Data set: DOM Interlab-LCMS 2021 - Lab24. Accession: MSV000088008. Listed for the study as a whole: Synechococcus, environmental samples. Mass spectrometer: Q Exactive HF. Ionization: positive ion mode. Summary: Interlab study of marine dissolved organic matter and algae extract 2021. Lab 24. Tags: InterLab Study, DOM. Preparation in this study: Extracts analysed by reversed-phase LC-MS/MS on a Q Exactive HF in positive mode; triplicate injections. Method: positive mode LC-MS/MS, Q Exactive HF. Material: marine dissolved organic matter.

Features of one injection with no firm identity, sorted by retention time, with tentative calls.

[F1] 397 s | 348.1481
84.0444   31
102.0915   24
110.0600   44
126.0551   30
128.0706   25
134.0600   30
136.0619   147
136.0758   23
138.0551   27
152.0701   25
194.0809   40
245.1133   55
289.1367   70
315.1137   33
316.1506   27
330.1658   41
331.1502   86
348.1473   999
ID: Small ions: 138.0551 C7H8NO2+, 136.0758 C8H10NO+, 136.0619 C5H6N5+, 128.0706 C6H10NO2+, 126.0551 C6H8NO2+, 110.0600 C6H8NO+, 102.0915 C5H12NO+, 84.0444 C4H6NO+. Possible markers: 136.0758 (tyrosine immonium), 136.0619 (protonated adenine), 84.0444 (glutamate or glutamine fragment). Formula: undetermined. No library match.

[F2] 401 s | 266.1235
70.0653   91 [C4H8N+ loss of C6H12O7]
72.0810   102 [C4H10N+ loss of C6H10O7]
86.0964   176 [C5H12N+ loss of C5H8O7]
88.0395   135 [C3H6NO2+ loss of C7H14O5]
96.0443   163 [C5H6NO+ loss of C5H14O6]
118.0500   100 [C4H8NO3+ loss of C6H12O4]
128.0710   166 [C6H10NO2+ loss of C4H10O5]
129.1024   160
156.0657   249 [C7H10NO3+ loss of C3H10O4]
174.0762   203 [C7H12NO4+ loss of C3H8O3]
177.1154   162
188.0923   93 [C8H14NO4+ loss of C2H6O3]
206.1026   183 [C8H16NO5+ loss of C2H4O2]
234.0981   147 [C9H16NO6+ loss of CH4O]
248.0915   279
248.1130   423 [C10H18NO6+ loss of H2O]
248.1282   183
266.1237   999 [C10H20NO7+ precursor]
ID: Tentative composition C10H20NO7+.

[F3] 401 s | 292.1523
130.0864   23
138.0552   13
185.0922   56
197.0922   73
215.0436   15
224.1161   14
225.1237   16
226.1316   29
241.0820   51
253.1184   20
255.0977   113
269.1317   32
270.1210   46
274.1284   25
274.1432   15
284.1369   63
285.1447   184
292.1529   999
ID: Small ions: 138.0552 C7H8NO2+, 130.0864 C6H12NO2+. Formula: undetermined. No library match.

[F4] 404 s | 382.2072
74.0602   91 [C3H8NO+]
84.0445   123 [C4H6NO+]
98.0602   139 [C5H8NO+]
111.0442   103 [C6H7O2+]
118.0862   108 [C5H12NO2+]
126.0551   520 [C6H8NO2+]
138.0551   904 [C7H8NO2+]
144.0657   398 [C6H10NO3+]
160.0970   118 [C7H14NO3+]
168.0657   418 [C8H10NO3+]
170.0813   132 [C8H12NO3+]
174.1127   118 [C8H16NO3+]
186.0763   546 [C8H12NO4+ loss of C8H20O5]
188.0918   81 [C8H14NO4+ loss of C8H18O5]
190.1073   129 [C8H16NO4+ loss of C8H16O5]
204.0869   999 [C8H14NO5+ loss of C8H18O4]
218.1021   77 [C9H16NO5+ loss of C7H16O4]
382.2075   82 [C16H32NO9+ precursor]
ID: C16H32NO9+; most likely C16H31NO9 as [M+H]+. No structure assigned.

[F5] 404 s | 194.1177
84.0808   11 [C5H10N+ loss of C6H6O2]
86.0964   12 [C5H12N+ loss of C6H4O2]
121.0887   12 [C8H11N+•]
124.0507   6
129.1022   11
132.0738   6
134.0603   8 [C8H8NO+ loss of C3H8O]
148.0758   11 [C9H10NO+ loss of C2H6O]
151.0755   18 [C9H11O2+ loss of C2H5N]
162.0917   7 [C10H12NO+ loss of CH4O]
165.0912   10 [C10H13O2+ loss of CH3N]
166.0503   7
166.0866   9 [C9H12NO2+ loss of C2H4]
170.9734   8
175.1193   6
176.0711   22
176.1072   17 [C11H14NO+ loss of H2O]
194.1179   999 [C11H16NO2+ precursor]
ID: C11H16NO2+; most likely C11H15NO2 as [M+H]+. No structure assigned.

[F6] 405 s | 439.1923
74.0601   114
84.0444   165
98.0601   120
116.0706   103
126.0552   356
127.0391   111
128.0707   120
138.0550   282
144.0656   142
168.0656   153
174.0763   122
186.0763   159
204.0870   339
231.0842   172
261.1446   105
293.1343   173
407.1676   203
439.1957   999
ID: Neutral losses: CH4O to 407.1676, C6H10O4 to 293.1343. Small ions: 174.0763 C7H12NO4+, 168.0656 C8H10NO3+, 144.0656 C6H10NO3+, 138.0550 C7H8NO2+, 128.0707 C6H10NO2+, 127.0391 C6H7O3+, 126.0552 C6H8NO2+, 116.0706 C5H10NO2+, 98.0601 C5H8NO+, 84.0444 C4H6NO+, 74.0601 C3H8NO+. Possible markers: 84.0444 (glutamate or glutamine fragment). Formula: undetermined. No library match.

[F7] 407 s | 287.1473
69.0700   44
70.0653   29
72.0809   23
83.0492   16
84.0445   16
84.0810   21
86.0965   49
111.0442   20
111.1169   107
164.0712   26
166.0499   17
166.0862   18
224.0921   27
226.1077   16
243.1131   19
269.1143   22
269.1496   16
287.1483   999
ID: Small ions: 111.1169 C8H15+, 111.0442 C6H7O2+, 86.0965 C5H12N+, 84.0810 C5H10N+, 84.0445 C4H6NO+, 83.0492 C5H7O+, 72.0809 C4H10N+, 70.0653 C4H8N+, 69.0700 C5H9+. Possible markers: 86.0965 (leucine or isoleucine immonium), 84.0810 (lysine or pipecolate immonium), 70.0653 (proline immonium). Formula: undetermined. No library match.

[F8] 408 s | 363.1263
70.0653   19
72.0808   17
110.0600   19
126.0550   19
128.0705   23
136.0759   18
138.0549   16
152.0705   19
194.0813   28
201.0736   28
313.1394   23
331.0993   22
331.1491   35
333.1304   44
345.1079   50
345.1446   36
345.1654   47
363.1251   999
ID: Neutral losses: CH4O to 331.0993, C6H10O5 to 201.0736. Small ions: 152.0705 C8H10NO2+, 138.0549 C7H8NO2+, 136.0759 C8H10NO+, 128.0705 C6H10NO2+, 126.0550 C6H8NO2+, 110.0600 C6H8NO+, 72.0808 C4H10N+, 70.0653 C4H8N+. Possible markers: 136.0759 (tyrosine immonium), 70.0653 (proline immonium). Formula: undetermined. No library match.

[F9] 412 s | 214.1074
80.0495   33 [C5H6N+ loss of C5H10O4]
94.0652   38 [C6H8N+ loss of C4H8O4]
95.0856   39 [C7H11+ loss of C3H5NO4]
122.0966   178 [C8H12N+ loss of C2H4O4]
124.0508   146
126.0551   65 [C6H8NO2+ loss of C4H8O2]
141.0006   33
150.0914   71 [C9H12NO+ loss of CH2O2 + H2O]
154.0501   48 [C7H8NO3+ loss of C3H8O]
154.0864   134 [C8H12NO2+ loss of C2H4O2]
164.1072   75
168.1021   428 [C9H14NO2+ loss of CH2O2]
182.0817   34 [C9H12NO3+ loss of CH4O]
182.1178   55
196.0604   43
196.0972   134 [C10H14NO3+ loss of H2O]
196.1333   119
214.1078   999 [C10H16NO4+ precursor]
ID: [M+H]+ of C10H15NO4; best candidate, uncertain: kainic acid, C=C(C)C1CNC(C(=O)O)C1CC(=O)O.
Chance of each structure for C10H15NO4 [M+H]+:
- kainic acid, C=C(C)C1CNC(C(=O)O)C1CC(=O)O (60%)
- CC1(C)OC(=O)CC2C(C(=O)O)NCC21 (7%)
- O=C(O)CC1C(C(=O)O)NCC1C1CC1 (5%)
- something else (28%)

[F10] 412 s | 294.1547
84.0809   999 [C5H10N+]
112.0507   288
120.0805   221 [C8H10N+ loss of C4H14O7]
129.1024   441
136.0615   183 [C4H10NO4+ loss of C8H14O3]
144.0653   182 [C6H10NO3+ loss of C6H14O4]
147.1124   185
168.0650   174
201.0663   388
224.0911   252 [C11H14NO4+ loss of CH10O3]
226.1067   220 [C11H16NO4+ loss of CH8O3]
244.1183   304 [C11H18NO5+ loss of CH6O2]
248.1270   183
262.1296   497 [C11H20NO6+ loss of CH4O]
276.0852   187
276.1205   307
276.1425   293
277.1546   336
ID: Tentative composition C12H24NO7+.
Chance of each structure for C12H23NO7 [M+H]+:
- COC1OC(CO)C(O)C(O)C1CC1NCC(O)C1O (38%)
- COC1OC(C)C(NC(=O)C(O)CCO)C(O)C1OC (4%)
- something else (58%)

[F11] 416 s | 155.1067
57.0338   93 [C3H5O+ loss of C6H10O]
67.0544   370 [C5H7+ loss of C4H8O2]
69.0700   87 [C5H9+ loss of C4H6O2]
71.0493   119 [C4H7O+ loss of C5H8O]
81.0700   436 [C6H9+ loss of C3H6O2]
93.0700   167 [C7H9+ loss of C2H6O2]
95.0129   446
95.0492   206 [C6H7O+ loss of C3H8O]
95.0856   726 [C7H11+ loss of C2H4O2]
97.0649   104 [C6H9O+ loss of C3H6O]
99.0441   200 [C5H7O2+ loss of C4H8]
109.0649   204 [C7H9O+ loss of C2H6O]
109.1013   999 [C8H13+ loss of CH2O2]
119.0857   131 [C9H11+ loss of 2 H2O]
123.0077   152
137.0963   392 [C9H13O+ loss of H2O]
137.1326   141
155.1069   318 [C9H15O2+ precursor]
ID: C9H15O2+; most likely C9H14O2 as [M+H]+. No structure assigned.
Chance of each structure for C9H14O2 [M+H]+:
- 5-pent-1-enyloxolan-2-one, CCCC=CC1CCC(=O)O1 (18%)
- something else (82%)

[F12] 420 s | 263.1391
111.0439   18 [C6H7O2+ loss of C8H12N2O]
129.0102   24
139.0391   22 [C7H7O3+ loss of C7H12N2]
177.1020   17 [C10H13N2O+ loss of C4H6O2]
201.0312   18
201.1020   21 [C12H13N2O+ loss of C2H6O2]
203.0813   37 [C11H11N2O2+ loss of C3H8O]
217.0968   44 [C12H13N2O2+ loss of C2H6O]
217.1340   27 [C13H17N2O+ loss of CH2O2]
218.1177   20 [C13H16NO2+ loss of CH3NO]
219.1126   52 [C12H15N2O2+ loss of C2H4O]
219.1495   37 [C13H19N2O+ loss of CO2]
228.1018   17 [C14H14NO2+ loss of H2O + NH3]
235.1082   24 [C12H15N2O3+ loss of C2H4]
245.0922   135
245.1286   130 [C14H17N2O2+ loss of H2O]
246.1118   32 [C14H16NO3+ loss of NH3]
263.1380   999 [C14H19N2O3+ precursor]
ID: C14H19N2O3+; most likely C14H18N2O3 as [M+H]+. No structure assigned.

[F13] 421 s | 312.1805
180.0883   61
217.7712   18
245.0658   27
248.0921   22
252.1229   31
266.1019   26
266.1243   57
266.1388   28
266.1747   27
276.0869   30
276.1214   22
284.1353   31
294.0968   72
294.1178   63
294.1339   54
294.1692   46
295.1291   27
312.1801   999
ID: Tentative composition C16H26NO5+.

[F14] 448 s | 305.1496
125.0598   18 [C7H9O2+ loss of C9H12N2O2]
179.0818   19 [C9H11N2O2+ loss of C7H10O2]
193.0972   24 [C10H13N2O2+ loss of C6H8O2]
213.0907   23 [C14H13O2+ loss of C2H8N2O2]
214.0717   20
229.0973   20 [C13H13N2O2+ loss of C3H8O2]
243.1125   30 [C14H15N2O2+ loss of C2H6O2]
259.0956   20
259.1084   49 [C14H15N2O3+ loss of C2H6O]
259.1448   35 [C15H19N2O2+ loss of CH2O2]
261.1238   64 [C14H17N2O3+ loss of C2H4O]
273.0873   22
273.1237   53 [C15H17N2O3+ loss of CH4O]
277.1191   36 [C14H17N2O4+ loss of C2H4]
287.1034   120
287.1397   93 [C16H19N2O3+ loss of H2O]
288.0869   19
305.1494   999 [C16H21N2O4+ precursor]
ID: C16H21N2O4+; most likely C16H20N2O4 as [M+H]+. No structure assigned.

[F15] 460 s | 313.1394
141.0007   141
163.0753   131 [C10H11O2+ loss of C4H10N2O4]
172.0305   171
175.0756   138 [C11H11O2+ loss of C3H10N2O4]
177.0912   133 [C11H13O2+ loss of C3H8N2O4]
189.0912   125 [C12H13O2+ loss of C2H8N2O4]
203.0710   139 [C12H11O3+ loss of C2H10N2O3]
203.1066   121 [C13H15O2+ loss of CH6N2O4]
221.0813   168 [C12H13O4+ loss of C2H8N2O2]
231.1019   141
249.0756   228 [C13H13O5+ loss of CH8N2O]
249.1106   149
267.0865   243 [C13H15O6+ loss of CH6N2]
277.1072   149
295.0786   202
295.1321   344
296.1134   250 [C14H18NO6+ loss of NH3]
313.1385   999 [C14H21N2O6+ precursor]
ID: Tentative composition C14H21N2O6+. This spectrum alone may not be enough to confirm it.
